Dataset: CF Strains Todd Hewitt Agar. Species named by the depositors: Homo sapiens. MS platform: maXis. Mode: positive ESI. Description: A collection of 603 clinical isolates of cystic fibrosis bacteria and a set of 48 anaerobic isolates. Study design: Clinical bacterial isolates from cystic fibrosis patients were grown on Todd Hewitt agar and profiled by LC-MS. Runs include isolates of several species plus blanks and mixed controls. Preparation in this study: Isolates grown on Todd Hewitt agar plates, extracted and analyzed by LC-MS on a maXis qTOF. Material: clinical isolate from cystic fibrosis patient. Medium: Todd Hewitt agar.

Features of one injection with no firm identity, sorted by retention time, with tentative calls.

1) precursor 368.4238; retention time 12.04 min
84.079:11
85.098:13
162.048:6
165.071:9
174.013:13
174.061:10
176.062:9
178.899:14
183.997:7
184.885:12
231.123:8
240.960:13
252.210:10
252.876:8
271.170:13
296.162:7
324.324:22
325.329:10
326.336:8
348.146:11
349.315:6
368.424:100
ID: Tentative composition C25H54N+. This scan alone may not settle the call. Some main peaks are unassigned, so the spectrum may be mixed.

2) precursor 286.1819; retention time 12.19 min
62.074:6
80.946:10
133.054:14
146.061:22
147.068:41
159.067:9
161.051:14
163.940:14
173.090:10
174.062:11
175.063:85
176.064:23
184.063:10
185.070:12
186.056:100 C11H8NO2+
187.055:12
188.071:8 C11H10NO2+
189.073:9
199.061:11
200.069:10 C12H10NO2+
202.086:19 C12H12NO2+
214.003:11
227.152:8
228.890:8
230.116:8 C14H16NO2+
268.299:10
ID: Likely formula C18H23NO2 ([M+H]+, ion C18H24NO2+). Likely class: Quinolines and derivatives. This scan alone may not settle the call.
Ranked candidates for C18H23NO2 [M+H]+: 1-hydroxy-2-(non-1-en-1-yl)quinolin-4-one, CCCCCCCC=Cc1cc(=O)c2ccccc2n1O: 0.28; CCCCCCCC=Cc1[nH]c2ccccc2c(=O)c1O (in silico): 0.10; none of these: 0.62

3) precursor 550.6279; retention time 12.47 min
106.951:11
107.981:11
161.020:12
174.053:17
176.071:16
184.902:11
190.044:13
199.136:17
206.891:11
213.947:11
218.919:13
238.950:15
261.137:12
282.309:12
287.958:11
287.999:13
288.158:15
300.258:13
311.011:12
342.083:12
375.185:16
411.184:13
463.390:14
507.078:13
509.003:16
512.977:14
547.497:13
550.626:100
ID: Tentative composition C38H80N+. Some main peaks are unassigned, so the spectrum may be mixed.

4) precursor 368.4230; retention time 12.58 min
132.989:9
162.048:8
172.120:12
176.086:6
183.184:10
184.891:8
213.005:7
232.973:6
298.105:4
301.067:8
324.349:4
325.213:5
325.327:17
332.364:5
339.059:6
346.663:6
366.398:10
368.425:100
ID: Tentative composition C25H54N+. This scan alone may not settle the call.

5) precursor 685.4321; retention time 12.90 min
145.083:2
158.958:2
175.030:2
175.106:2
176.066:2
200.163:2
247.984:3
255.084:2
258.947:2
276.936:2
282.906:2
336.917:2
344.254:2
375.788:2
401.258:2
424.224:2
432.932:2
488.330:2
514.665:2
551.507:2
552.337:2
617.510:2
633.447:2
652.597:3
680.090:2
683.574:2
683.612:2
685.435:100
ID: Ion formula C42H63NaO4P+; adduct and structure open. Another ion of the same compound would help confirm this.

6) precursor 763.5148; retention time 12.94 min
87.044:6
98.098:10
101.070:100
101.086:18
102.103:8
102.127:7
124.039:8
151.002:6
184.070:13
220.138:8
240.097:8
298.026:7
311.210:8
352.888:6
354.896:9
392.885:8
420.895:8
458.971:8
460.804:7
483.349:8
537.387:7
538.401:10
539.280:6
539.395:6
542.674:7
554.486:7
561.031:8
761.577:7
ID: By mass alone: 102.127 C6H16N+, 102.103 C4H12N3+, 101.070 C4H9N2O+, 87.044 C4H7O2+. Formula: undetermined. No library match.
